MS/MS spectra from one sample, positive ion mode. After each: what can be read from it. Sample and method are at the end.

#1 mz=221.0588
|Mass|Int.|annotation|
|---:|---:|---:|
|186.0896|100||
|185.0822|66|C10H9N4+ (loss of HCl)|
|108.0689|62||
|221.0607|24|C10H10ClN4+ precursor|
|107.0616|22|C6H7N2+|
|187.0942|18||
|159.0786|16||
|169.0643|10||
|110.0728|9||
|160.0853|7|C9H10N3+ (loss of CClN)|
What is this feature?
Likely formula C10H9ClN4 ([M+H]+, ion C10H10ClN4+). This scan alone may not settle the call. Eluted at 0.7 min.
Ranked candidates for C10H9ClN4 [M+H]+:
4-N-(6-chloropyridazin-3-yl)benzene-1,4-diamine, Nc1ccc(Nc2ccc(Cl)nn2)cc1, p=0.26
4-N-(5-chloropyrimidin-2-yl)benzene-1,4-diamine, Nc1ccc(Nc2ncc(Cl)cn2)cc1, p=0.04
Nc1ccc(Nc2nccc(Cl)n2)cc1 (in silico), p=0.03
not listed, p=0.67

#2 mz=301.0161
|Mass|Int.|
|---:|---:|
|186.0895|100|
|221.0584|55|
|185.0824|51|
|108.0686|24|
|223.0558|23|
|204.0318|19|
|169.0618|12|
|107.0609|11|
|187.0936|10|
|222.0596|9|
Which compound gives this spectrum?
Tentative formulas, best first: C10H10ClN4O3S+, score 0.15. Mass differences fit SO3 to 221.0584. Eluted at 0.7 min.

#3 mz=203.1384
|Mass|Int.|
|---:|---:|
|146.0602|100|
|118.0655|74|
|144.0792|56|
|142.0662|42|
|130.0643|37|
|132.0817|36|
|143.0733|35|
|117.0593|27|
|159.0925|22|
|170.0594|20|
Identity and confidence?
Composition C9H19N2O3+; not identified further. Much of the strong signal is not assigned to this ion. Eluted at 0.9 min.

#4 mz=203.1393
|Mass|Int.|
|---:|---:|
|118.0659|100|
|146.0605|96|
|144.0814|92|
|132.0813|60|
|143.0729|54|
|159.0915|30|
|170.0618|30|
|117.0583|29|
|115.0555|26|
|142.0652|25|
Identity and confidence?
Tentatively Ala-Leu, CC(C)CC(NC(=O)C(C)N)C(=O)O or a related isomer (C9H18N2O3, [M+H]+). Much of the strong signal is not assigned to this ion. Eluted at 1.2 min.

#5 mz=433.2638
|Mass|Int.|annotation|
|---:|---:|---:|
|173.1281|100|C8H17N2O2+|
|187.1058|54|C8H15N2O3+|
|201.1252|41||
|196.1543|18||
|130.0526|17||
|176.1231|15||
|233.1429|14||
|292.1154|13|C10H18N3O7+|
|201.1607|13|C10H21N2O2+|
|170.1029|12||
What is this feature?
Likely formula C19H36N4O7 ([M+H]+, ion C19H37N4O7+). This scan alone may not settle the call. Eluted at 1.5 min.

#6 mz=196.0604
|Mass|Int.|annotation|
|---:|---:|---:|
|136.0393|100|C7H6NO2+ (loss of C2H4O2)|
|108.0456|88|C6H6NO+ (loss of C3H4O3)|
|178.0500|31|C9H8NO3+ (loss of H2O)|
|109.0488|16||
|137.0443|13||
|110.0608|11|C6H8NO+ (loss of C3H2O3)|
|109.0299|8|C6H5O2+ (loss of C3H5NO2)|
|111.0601|7||
|135.0410|7||
|153.0685|6||
Identity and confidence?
[M+H]+ of C9H9NO4, probably N-Acetyl Mesalazine, CC(=O)Nc1ccc(O)c(C(=O)O)c1. Likely class: Benzene and substituted derivatives. Eluted at 2.2 min.
Ranked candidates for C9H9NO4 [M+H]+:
N-Acetyl Mesalazine, CC(=O)Nc1ccc(O)c(C(=O)O)c1, p=0.82
not listed, p=0.18

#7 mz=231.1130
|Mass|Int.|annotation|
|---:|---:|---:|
|158.0957|100|C11H12N+ (loss of C2H3NO2)|
|168.0800|58|C12H10N+ (loss of CH5NO2)|
|143.0742|57||
|167.0732|25||
|154.0653|21|C11H8N+ (loss of C2H7NO2)|
|157.0891|17||
|144.0786|15||
|188.0784|15||
|146.0611|14|C9H8NO+ (loss of C4H7NO)|
|159.1009|14||
Annotation?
[M+H]+ of C13H14N2O2; best candidate, uncertain: Tetrahydroharman-3-carboxylic acid, CC1NC(C(=O)O)Cc2c1[nH]c1ccccc21. Likely class: Harmala alkaloids. Eluted at 2.3 min.
Ranked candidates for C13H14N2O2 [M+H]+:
Tetrahydroharman-3-carboxylic acid, CC1NC(C(=O)O)Cc2c1[nH]c1ccccc21, p=0.68
CC1c2c([nH]c3ccccc23)CNC1C(=O)O, p=0.04
not listed, p=0.28

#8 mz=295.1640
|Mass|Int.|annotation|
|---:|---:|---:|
|136.0757|100|C8H10NO+|
|119.0495|27|C8H7O+|
|198.9963|10||
|120.0786|10||
|137.0791|10||
|140.9964|9||
|147.0422|8||
|115.9596|8||
|256.9442|7||
|173.1625|7||
What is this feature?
Likely formula C15H22N2O4 ([M+H]+, ion C15H23N2O4+). Likely class: Carboxylic acids and derivatives. Eluted at 2.3 min.

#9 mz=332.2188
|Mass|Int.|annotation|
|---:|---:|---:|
|173.1294|100|C8H17N2O2+|
|128.1067|26|C7H14NO+|
|187.1434|26|C9H19N2O2+|
|155.1207|15||
|174.1324|14||
|201.1245|14|C9H17N2O3+|
|139.1000|14||
|291.0604|13||
|129.1037|11|C6H13N2O+|
|223.9999|11||
Annotation?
Likely formula C15H29N3O5 ([M+H]+, ion C15H30N3O5+). This scan alone may not settle the call. Eluted at 2.4 min.

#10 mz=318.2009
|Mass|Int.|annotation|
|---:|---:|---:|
|159.1124|100|C7H15N2O2+|
|173.1285|64|C8H17N2O2+|
|160.1154|19||
|171.1103|15||
|120.0825|14|C8H10N+|
|150.0537|14|C8H8NO2+|
|277.1272|12||
|227.1109|12||
|267.8868|12||
|226.1248|10||
Annotation?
Ion formula probably C14H28N3O5+. Eluted at 2.5 min.

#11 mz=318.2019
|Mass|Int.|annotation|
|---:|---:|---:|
|159.1116|100|C7H15N2O2+|
|173.1270|44|C8H17N2O2+|
|114.0906|19|C6H12NO+|
|129.1018|19|C6H13N2O+|
|120.0786|17||
|160.1282|15||
|186.1355|14||
|136.0772|13|C8H10NO+|
|259.1360|13||
|164.0703|12|C9H10NO2+|
Annotation?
Likely formula C14H27N3O5 ([M+H]+, ion C14H28N3O5+). This scan alone may not settle the call. Eluted at 2.5 min.

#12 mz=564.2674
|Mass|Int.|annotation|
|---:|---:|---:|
|187.1072|100|C8H15N2O3+|
|249.1233|40|C13H17N2O3+|
|277.1196|29||
|231.1104|26||
|250.1333|22|C16H16N3+|
|186.0918|19|C12H12NO+|
|120.0812|16|C8H10N+|
|185.0930|16|C8H13N2O3+|
|359.2488|13|C25H31N2+|
|378.1728|13||
What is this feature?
Likely formula C26H37N5O9 ([M+H]+, ion C26H38N5O9+). This scan alone may not settle the call. Eluted at 2.8 min.
Ranked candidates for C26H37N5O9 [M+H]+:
CC(NC(=O)C1CCCN1C(=O)C(NC(=O)C(Cc1ccccc1)NC(=O)C(N)CCC(=O)O)C(C)O)C(=O)O (in silico), p=0.14
not listed, p=0.86

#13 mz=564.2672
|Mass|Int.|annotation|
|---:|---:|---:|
|187.1076|100|C8H15N2O3+|
|249.1243|38|C13H17N2O3+|
|277.1161|17||
|188.1102|15||
|231.1135|14|C13H15N2O2+|
|259.1071|14|C14H15N2O3+|
|120.0814|13|C8H10N+|
|288.1571|12||
|156.0799|9|C11H10N+|
|230.1571|9||
Which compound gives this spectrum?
Likely formula C26H37N5O9 ([M+H]+, ion C26H38N5O9+). This scan alone may not settle the call. Eluted at 2.9 min.
Ranked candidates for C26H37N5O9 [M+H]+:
CC(NC(=O)C1CCCN1C(=O)C(NC(=O)C(Cc1ccccc1)NC(=O)C(N)CCC(=O)O)C(C)O)C(=O)O (in silico), p=0.14
not listed, p=0.86

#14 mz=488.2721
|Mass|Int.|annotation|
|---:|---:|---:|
|171.1130|100|C8H15N2O2+|
|187.0720|82|C7H11N2O4+|
|286.1399|69|C12H20N3O5+|
|159.0762|64|C6H11N2O3+|
|203.1391|51|C9H19N2O3+|
|143.1166|43||
|287.1470|41||
|132.1037|40|C6H14NO2+|
|258.1093|35|C10H16N3O5+|
|141.0642|21||
Which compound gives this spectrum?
Likely formula C21H37N5O8 ([M+H]+, ion C21H38N5O8+). This scan alone may not settle the call. Eluted at 2.9 min.

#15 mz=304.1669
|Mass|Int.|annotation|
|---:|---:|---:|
|159.0926|100|C10H11N2+|
|132.0813|75|C9H10N+|
|144.0809|56|C10H10N+|
|130.0668|40|C9H8N+|
|170.0583|31|C11H8NO+|
|188.0721|30|C11H10NO2+|
|160.0968|28||
|117.0579|25||
|146.0610|23|C9H8NO+|
|115.0525|21|C9H7+|
Annotation?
Ion formula probably C16H22N3O3+. Likely class: Carboxylic acids and derivatives. Eluted at 2.9 min.
Ranked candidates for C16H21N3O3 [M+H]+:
tryptophylvaline, CC(C)C(NC(=O)C(N)Cc1c[nH]c2ccccc12)C(=O)O, p=0.16
2-(2-aminopentanoylamino)-3-(1H-indol-3-yl)propanoic acid, CCCC(N)C(=O)NC(Cc1c[nH]c2ccccc12)C(=O)O, p=0.06
Val-trp, CC(C)C(N)C(=O)NC(Cc1c[nH]c2ccccc12)C(=O)O, p=0.04
not listed, p=0.74

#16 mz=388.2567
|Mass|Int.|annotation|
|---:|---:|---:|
|133.0869|100|C6H13O3+ (*CCOCCOCCO)|
|177.1127|52|C8H17O4+ (*CCOCCOCCOCCO)|
|371.2286|29|C16H35O9+ (loss of NH3)|
|136.0774|12||
|131.0722|10||
|327.2029|10|C14H31O8+ (*OCCOCCOCCOCCOCCOCCOCCO)|
|283.1777|8||
|143.1204|8||
|239.1461|7||
|205.0906|7||
Best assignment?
[M+NH4]+ of C16H34O9, probably Octaethylene glycol, OCCOCCOCCOCCOCCOCCOCCOCCO. Likely class: Organooxygen compounds. Eluted at 3.2 min.
Ranked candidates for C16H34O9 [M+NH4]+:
Octaethylene glycol, OCCOCCOCCOCCOCCOCCOCCOCCO, p=0.86
not listed, p=0.14

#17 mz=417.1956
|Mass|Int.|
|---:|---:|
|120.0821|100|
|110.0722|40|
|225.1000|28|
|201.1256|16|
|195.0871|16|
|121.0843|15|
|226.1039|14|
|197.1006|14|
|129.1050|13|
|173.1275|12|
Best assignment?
Tentative formulas, best first: C21H29N4O3S+, score 0.12. Eluted at 3.2 min.

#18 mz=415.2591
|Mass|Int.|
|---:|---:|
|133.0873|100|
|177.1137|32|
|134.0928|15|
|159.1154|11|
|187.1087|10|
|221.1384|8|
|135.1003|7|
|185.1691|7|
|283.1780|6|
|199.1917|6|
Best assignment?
Fragments with one fitting formula: 135.1003 C6H15O3+. Eluted at 3.5 min.

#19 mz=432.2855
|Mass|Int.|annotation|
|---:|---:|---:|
|133.0878|100|C6H13O3+ (*CCOCCOCCO)|
|177.1137|47|C8H17O4+ (*CCOCCOCCOCCO)|
|415.2574|21|C18H39O10+ (loss of NH3)|
|221.1385|9|C10H21O5+ (*CCOCCOCCOCCOCCO)|
|134.0921|7||
|227.1053|7|C15H15O2+|
|178.1163|5||
|283.1737|4||
|215.1421|4||
|135.0943|4||
What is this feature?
[M+NH4]+ of C18H38O10, probably Nonaethylene glycol, OCCOCCOCCOCCOCCOCCOCCOCCOCCO. Likely class: Organooxygen compounds. Eluted at 3.5 min.
Ranked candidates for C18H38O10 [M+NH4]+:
Nonaethylene glycol, OCCOCCOCCOCCOCCOCCOCCOCCOCCO, p=0.88
not listed, p=0.12

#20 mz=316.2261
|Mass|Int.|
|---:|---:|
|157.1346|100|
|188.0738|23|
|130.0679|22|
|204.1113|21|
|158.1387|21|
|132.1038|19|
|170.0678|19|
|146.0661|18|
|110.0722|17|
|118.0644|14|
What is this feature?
Composition C20H30NO2+; not identified further. This scan alone may not settle the call. Much of the strong signal is not assigned to this ion. Eluted at 3.5 min.

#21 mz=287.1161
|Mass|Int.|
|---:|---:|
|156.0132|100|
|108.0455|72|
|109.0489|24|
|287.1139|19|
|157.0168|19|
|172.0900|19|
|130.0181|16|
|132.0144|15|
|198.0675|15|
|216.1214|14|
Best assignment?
Composition C14H15N4O3+; not identified further. Eluted at 3.6 min.

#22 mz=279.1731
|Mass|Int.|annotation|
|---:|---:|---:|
|120.0825|100|C8H10N+|
|103.0556|19|C8H7+|
|121.0856|15||
|91.0540|9|C7H7+|
|149.0290|8||
|129.1026|5|C6H13N2O+|
|170.0088|5||
|137.1017|5||
|174.0629|4||
|228.0593|4||
What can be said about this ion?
Tentatively 2-[[(2S)-2-amino-3-phenylpropanoyl]amino]hexanoic acid, CCCCC(NC(=O)C(N)Cc1ccccc1)C(=O)O or a related isomer (C15H22N2O3, [M+H]+). Likely class: Carboxylic acids and derivatives. This scan alone may not settle the call. Eluted at 3.6 min.

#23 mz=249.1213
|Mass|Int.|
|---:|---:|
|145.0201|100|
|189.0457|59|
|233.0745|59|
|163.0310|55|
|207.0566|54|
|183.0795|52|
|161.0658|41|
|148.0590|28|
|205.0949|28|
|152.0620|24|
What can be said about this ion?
Probably not a sample metabolite as such: calcium adduct ion, CaC10H24NOCl+. Eluted at 3.7 min.

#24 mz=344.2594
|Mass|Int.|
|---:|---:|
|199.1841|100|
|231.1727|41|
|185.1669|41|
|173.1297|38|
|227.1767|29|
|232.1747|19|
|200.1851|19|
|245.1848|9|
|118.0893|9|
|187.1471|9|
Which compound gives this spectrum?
Ion formula probably C22H34NO2+. This scan alone may not settle the call. Much of the strong signal is not assigned to this ion. Eluted at 3.8 min.

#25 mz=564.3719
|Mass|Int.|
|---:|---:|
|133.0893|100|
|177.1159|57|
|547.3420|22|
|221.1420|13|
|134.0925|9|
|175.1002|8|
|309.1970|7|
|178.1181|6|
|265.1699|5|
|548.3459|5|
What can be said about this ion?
Tentative formulas, best first: C28H54NO10+, score 0.53. Top candidate: [M+NH4]+ of C28H50O10. Mass differences fit NH3 to 547.3420. Eluted at 4.0 min.

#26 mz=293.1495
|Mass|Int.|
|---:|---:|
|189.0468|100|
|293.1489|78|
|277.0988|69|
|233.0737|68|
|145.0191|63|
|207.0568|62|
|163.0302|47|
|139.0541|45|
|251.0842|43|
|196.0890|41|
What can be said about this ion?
Probably not a sample metabolite as such: calcium adduct ion, CaC15H25O3+. Eluted at 4.0 min.

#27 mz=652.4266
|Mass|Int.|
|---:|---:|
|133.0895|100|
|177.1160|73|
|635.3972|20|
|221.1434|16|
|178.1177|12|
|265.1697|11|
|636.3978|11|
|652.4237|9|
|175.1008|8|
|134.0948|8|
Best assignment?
Tentative formulas, best first: C38H58N3O6+, score 0.08. Mass differences fit NH3 to 635.3972. Eluted at 4.2 min.

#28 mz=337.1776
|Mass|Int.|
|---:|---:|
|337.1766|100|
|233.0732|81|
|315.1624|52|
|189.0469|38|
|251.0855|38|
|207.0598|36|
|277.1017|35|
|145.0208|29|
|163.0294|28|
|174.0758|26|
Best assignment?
Probably not a sample metabolite as such: calcium adduct ion, CaC17H29O4+. Eluted at 4.2 min.

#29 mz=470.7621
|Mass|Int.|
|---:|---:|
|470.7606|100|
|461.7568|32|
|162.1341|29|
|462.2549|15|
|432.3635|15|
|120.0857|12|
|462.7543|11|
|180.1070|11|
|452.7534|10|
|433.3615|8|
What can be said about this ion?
Mass differences fit H2O to 452.7534. Eluted at 4.7 min.

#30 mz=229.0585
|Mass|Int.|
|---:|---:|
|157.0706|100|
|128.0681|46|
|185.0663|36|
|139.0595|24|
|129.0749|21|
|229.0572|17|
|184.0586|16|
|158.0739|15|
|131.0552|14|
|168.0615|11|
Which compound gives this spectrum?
Tentative formulas, best first: C7H9N4O5+, score 0.44. Eluted at 5.1 min.

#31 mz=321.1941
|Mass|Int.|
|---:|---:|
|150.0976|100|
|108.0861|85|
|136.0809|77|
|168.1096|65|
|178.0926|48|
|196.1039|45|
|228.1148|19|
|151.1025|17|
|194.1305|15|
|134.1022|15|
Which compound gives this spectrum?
No annotation. Eluted at 5.2 min.

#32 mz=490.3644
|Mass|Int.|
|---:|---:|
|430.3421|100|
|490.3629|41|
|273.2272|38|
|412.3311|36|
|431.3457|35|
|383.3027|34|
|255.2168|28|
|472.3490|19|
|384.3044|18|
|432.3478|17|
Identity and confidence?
Mass differences fit C2H4O2 to 430.3421. Eluted at 6.8 min.

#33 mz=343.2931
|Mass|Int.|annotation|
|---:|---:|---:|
|240.2310|100|C15H30NO+|
|241.2331|17||
|183.1720|11||
|95.0881|4||
|242.2379|4||
|109.1017|3||
|184.1790|3||
|189.1241|3||
|232.1504|2||
|245.0822|2||
Best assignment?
Ion formula probably C19H39N2O3+. This scan alone may not settle the call. Eluted at 7.0 min.

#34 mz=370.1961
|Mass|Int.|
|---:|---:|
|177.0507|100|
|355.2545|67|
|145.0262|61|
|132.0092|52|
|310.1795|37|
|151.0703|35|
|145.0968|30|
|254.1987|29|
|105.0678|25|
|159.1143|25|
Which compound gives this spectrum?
Unknown. Eluted at 7.2 min.

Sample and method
Species: Homo sapiens
Instrument: maXis
Study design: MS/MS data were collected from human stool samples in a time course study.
Sample metadata: material: stool; method: maXis instrument, MS/MS
Title: Human Stool Study from Human Stool
